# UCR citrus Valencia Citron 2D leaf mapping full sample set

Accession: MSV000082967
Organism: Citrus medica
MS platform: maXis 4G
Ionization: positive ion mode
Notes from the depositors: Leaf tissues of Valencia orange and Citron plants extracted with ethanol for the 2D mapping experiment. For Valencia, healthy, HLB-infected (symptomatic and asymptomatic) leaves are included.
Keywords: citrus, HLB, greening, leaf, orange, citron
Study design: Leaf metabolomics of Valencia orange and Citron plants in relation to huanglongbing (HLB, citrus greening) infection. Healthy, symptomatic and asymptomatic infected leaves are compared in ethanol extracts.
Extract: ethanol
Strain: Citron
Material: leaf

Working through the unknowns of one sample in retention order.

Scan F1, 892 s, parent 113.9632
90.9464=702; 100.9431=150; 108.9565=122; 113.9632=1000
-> Reads as inorganic or metal-containing ion.

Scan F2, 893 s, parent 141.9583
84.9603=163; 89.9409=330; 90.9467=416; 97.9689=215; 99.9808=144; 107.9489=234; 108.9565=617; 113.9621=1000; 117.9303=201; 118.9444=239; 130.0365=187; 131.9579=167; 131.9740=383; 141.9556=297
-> Reads as inorganic or metal-containing ion. This scan alone may not settle the call.

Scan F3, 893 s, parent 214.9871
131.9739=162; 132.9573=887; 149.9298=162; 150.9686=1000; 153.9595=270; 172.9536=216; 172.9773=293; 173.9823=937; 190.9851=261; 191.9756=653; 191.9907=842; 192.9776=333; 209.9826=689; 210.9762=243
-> Reads as inorganic or metal-containing ion.

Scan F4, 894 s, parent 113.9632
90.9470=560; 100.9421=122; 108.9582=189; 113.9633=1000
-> Reads as inorganic or metal-containing ion.

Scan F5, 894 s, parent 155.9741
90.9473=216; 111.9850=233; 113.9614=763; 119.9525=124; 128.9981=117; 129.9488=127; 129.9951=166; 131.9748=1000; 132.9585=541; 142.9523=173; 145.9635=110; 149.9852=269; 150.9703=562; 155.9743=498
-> Reads as inorganic or metal-containing ion.

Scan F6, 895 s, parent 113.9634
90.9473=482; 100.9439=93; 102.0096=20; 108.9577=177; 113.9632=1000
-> Reads as inorganic or metal-containing ion.

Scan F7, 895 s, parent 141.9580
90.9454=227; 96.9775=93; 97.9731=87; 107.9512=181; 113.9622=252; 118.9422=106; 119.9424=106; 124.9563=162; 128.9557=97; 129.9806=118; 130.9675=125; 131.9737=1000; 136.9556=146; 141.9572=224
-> Reads as inorganic or metal-containing ion. This scan alone may not settle the call.

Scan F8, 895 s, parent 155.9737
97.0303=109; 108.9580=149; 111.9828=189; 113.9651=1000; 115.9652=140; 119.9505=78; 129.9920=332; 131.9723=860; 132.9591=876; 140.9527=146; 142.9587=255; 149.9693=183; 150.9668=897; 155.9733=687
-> Reads as inorganic or metal-containing ion.

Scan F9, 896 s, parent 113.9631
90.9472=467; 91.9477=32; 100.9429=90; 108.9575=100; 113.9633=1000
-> Reads as inorganic or metal-containing ion.

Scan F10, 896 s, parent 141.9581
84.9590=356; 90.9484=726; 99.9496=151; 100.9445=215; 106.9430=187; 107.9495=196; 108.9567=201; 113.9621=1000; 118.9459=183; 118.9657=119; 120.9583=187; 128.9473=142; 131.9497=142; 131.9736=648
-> Reads as inorganic or metal-containing ion. This scan alone may not settle the call.

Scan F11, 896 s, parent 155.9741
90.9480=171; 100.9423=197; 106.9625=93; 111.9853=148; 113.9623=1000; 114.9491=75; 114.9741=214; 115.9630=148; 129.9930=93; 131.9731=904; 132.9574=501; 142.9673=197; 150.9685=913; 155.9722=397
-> Reads as inorganic or metal-containing ion.
